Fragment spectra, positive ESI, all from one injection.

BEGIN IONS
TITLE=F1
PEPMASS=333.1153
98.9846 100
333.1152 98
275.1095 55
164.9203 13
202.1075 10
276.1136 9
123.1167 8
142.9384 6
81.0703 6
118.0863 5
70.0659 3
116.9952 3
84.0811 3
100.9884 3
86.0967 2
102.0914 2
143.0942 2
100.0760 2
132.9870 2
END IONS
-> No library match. Formula: undetermined. Low-mass fragments fit 118.0863 C5H12NO2+, 81.0703 C6H9+. Eluted at 8.9 min.

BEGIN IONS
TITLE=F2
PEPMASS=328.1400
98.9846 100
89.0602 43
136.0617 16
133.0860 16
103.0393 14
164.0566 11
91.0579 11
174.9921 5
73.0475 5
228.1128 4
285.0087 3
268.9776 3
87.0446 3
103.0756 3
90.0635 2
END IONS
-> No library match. Formula: undetermined. Low-mass fragments fit 133.0860 C6H13O3+, 103.0393 C4H7O3+, 89.0602 C4H9O2+. Commonly read as 133.0860 (polyethylene glycol unit), 89.0602 (polyethylene glycol unit), though other structures fit. Eluted at 9.0 min.

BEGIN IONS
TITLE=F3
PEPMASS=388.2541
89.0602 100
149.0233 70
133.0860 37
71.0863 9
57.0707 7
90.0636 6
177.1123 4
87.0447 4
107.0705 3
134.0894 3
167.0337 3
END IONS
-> [M+NH4]+ of C16H34O9; probably Octaethylene glycol, OCCOCCOCCOCCOCCOCCOCCOCCO or a near isomer. Eluted at 9.0 min.
Chance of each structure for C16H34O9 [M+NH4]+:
Octaethylene glycol, OCCOCCOCCOCCOCCOCCOCCOCCO (34%)
other (66%)

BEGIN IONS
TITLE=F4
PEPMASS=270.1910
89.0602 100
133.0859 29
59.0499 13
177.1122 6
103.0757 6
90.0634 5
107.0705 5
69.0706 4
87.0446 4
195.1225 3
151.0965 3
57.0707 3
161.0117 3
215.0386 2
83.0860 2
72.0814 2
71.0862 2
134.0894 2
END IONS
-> Tentatively 2,5,8,11,14-Pentaoxahexadecan-16-ol, COCCOCCOCCOCCOCCO or a related isomer (C11H24O6, [M+NH4]+). Class: Organooxygen compounds. Eluted at 8.9 min.
Chance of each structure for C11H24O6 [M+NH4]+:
2,5,8,11,14-Pentaoxahexadecan-16-ol, COCCOCCOCCOCCOCCO (30%)
other (70%)

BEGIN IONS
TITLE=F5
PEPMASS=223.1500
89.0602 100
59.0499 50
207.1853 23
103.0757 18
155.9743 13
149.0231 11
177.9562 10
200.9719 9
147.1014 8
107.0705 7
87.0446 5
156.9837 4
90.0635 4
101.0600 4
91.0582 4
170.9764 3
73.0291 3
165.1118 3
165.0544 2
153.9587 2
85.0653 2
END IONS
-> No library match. Formula: undetermined. Low-mass fragments fit 59.0499 C3H7O+. Eluted at 9.1 min.

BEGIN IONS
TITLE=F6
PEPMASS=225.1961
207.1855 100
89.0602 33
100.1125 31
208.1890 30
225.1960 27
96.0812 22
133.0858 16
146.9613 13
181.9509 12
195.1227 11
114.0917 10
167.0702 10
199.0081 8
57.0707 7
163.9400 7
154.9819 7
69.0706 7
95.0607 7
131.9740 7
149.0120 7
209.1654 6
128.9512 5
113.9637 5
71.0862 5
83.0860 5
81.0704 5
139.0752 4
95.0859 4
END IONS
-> Peaks explained: 207.1855 C13H23N2+, 114.0917 C6H12NO+, 100.1125 C6H14N+, 96.0812 C6H10N+, 69.0706 C5H9+, 57.0707 C4H9+. Ion C13H25N2O+, likely [M+H]+ of C13H24N2O; structure open. Eluted at 9.0 min.

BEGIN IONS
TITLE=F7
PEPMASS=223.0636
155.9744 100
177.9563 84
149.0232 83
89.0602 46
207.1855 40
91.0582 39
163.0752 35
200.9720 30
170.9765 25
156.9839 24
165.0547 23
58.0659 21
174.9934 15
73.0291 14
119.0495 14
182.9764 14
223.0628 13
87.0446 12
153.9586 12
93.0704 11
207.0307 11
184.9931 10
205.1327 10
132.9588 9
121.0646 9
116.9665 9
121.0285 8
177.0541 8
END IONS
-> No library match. Formula: undetermined. Low-mass fragments fit 89.0602 C4H9O2+, 73.0291 C3H5O2+, 58.0659 C3H8N+. Commonly read as 89.0602 (polyethylene glycol unit), though other structures fit. Eluted at 8.8 min.

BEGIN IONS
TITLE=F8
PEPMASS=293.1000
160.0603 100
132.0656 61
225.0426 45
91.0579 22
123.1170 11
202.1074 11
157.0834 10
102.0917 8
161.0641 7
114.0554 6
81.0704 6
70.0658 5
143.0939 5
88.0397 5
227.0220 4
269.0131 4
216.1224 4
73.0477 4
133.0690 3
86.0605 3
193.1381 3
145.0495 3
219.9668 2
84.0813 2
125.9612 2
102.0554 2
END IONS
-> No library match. Formula: undetermined. Low-mass fragments fit 132.0656 C5H10NO3+, 123.1170 C9H15+, 102.0917 C5H12NO+. Eluted at 8.8 min.

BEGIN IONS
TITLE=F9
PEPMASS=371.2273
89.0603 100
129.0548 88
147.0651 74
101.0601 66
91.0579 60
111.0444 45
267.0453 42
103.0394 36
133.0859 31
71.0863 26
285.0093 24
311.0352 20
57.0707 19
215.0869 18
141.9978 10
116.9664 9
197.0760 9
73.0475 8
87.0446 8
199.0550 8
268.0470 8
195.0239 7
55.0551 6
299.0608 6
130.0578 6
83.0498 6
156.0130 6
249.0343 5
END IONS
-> Tentatively Octaethylene glycol, OCCOCCOCCOCCOCCOCCOCCOCCO or a related isomer (C16H34O9, [M+H]+). Another ion of the same compound would help confirm this. Eluted at 9.2 min.

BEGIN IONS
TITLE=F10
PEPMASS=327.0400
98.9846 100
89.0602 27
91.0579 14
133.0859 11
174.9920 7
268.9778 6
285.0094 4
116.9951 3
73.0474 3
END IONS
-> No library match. Formula: undetermined. Low-mass fragments fit 133.0859 C6H13O3+, 89.0602 C4H9O2+. Commonly read as 89.0602 (polyethylene glycol unit), though other structures fit. Eluted at 9.2 min.

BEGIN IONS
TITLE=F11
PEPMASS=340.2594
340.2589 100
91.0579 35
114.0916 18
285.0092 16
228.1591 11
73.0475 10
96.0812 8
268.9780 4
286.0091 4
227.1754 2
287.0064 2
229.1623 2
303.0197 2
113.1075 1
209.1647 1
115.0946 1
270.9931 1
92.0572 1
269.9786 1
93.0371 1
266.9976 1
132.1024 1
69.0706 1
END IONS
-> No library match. Formula: undetermined. Low-mass fragments fit 114.0916 C6H12NO+, 96.0812 C6H10N+. Eluted at 9.2 min.

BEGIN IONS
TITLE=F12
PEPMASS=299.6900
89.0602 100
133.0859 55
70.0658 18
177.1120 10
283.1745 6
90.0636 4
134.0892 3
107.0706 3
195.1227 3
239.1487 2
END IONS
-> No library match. Formula: undetermined. Low-mass fragments fit 89.0602 C4H9O2+, 70.0658 C4H8N+. Commonly read as 89.0602 (polyethylene glycol unit), 70.0658 (proline immonium), though other structures fit. Eluted at 9.0 min.

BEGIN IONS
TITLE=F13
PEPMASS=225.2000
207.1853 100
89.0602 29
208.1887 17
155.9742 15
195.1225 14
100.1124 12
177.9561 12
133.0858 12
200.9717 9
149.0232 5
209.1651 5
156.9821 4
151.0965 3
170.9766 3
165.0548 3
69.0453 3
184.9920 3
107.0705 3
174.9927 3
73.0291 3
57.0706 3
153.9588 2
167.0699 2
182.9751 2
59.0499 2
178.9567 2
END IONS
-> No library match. Formula: undetermined. Eluted at 9.0 min.

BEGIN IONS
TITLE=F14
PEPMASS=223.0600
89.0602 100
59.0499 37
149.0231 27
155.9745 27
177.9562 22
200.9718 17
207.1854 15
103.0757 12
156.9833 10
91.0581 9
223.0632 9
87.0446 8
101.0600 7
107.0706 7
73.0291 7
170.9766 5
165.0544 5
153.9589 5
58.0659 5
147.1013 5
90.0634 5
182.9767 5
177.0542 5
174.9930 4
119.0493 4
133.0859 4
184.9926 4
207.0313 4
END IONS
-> Peaks explained: 149.0231 C8H5O3+, 87.0446 C4H7O2+, 59.0499 C3H7O+. Best ion formula, uncertain: C11H11O5+. Eluted at 9.0 min.

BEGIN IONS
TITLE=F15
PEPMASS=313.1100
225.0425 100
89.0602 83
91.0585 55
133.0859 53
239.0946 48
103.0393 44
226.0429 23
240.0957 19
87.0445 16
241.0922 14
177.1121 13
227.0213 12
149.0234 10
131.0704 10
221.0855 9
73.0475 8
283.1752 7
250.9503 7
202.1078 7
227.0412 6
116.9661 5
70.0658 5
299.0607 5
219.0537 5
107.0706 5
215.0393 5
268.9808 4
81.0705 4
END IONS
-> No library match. Formula: undetermined. Low-mass fragments fit 103.0393 C4H7O3+, 89.0602 C4H9O2+, 87.0445 C4H7O2+. Commonly read as 89.0602 (polyethylene glycol unit), though other structures fit. Eluted at 8.8 min.

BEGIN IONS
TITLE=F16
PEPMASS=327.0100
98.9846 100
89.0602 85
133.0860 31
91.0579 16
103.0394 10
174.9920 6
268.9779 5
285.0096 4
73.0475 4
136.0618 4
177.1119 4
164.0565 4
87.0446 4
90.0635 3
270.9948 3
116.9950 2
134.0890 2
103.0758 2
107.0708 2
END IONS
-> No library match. Formula: undetermined. Low-mass fragments fit 103.0394 C4H7O3+, 89.0602 C4H9O2+. Commonly read as 89.0602 (polyethylene glycol unit), though other structures fit. Eluted at 8.9 min.

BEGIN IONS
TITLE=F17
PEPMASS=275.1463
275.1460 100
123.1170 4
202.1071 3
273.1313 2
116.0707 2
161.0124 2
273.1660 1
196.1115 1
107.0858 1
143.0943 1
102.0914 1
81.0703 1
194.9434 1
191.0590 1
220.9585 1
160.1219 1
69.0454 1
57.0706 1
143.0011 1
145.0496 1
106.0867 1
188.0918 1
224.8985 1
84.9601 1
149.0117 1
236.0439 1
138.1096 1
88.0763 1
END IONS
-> Composition C11H24NaO6+; not identified further. Another ion of the same compound would help confirm this. Eluted at 8.8 min.

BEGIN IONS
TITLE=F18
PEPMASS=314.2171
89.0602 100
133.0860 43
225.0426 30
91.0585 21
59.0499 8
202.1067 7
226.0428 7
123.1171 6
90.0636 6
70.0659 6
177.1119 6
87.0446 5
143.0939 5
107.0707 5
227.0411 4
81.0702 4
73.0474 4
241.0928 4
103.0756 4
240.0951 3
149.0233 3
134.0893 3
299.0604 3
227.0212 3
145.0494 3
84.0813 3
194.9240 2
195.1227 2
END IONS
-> Assigned ions: 133.0860 C6H13O3+, 89.0602 C4H9O2+. Ion C13H32NO7+, likely [M+NH4]+ of C13H28O7; structure open. Eluted at 9.1 min.
Chance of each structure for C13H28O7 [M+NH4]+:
hexaethylene glycol monomethyl ether, COCCOCCOCCOCCOCCOCCO (35%)
other (65%)

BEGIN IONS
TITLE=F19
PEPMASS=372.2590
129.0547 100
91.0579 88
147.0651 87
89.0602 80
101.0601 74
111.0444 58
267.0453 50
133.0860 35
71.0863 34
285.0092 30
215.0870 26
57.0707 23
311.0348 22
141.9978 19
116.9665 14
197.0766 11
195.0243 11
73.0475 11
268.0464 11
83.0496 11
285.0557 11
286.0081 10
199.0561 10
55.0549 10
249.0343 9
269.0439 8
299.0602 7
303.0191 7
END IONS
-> Best ion formula, uncertain: C16H38NO8+. The call may need more than this one scan. Eluted at 8.9 min.
Chance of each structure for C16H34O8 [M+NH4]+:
CCOCCOCCOCCOCCOCCOCCOCCO (45%)
other (55%)

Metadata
Organism or sample type: Theonella swinhoei
Acquired on: Q Exactive
Preparation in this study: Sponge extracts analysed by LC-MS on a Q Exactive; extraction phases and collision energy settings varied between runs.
Dataset: Theonella swinhoei (white chemotype)
Repository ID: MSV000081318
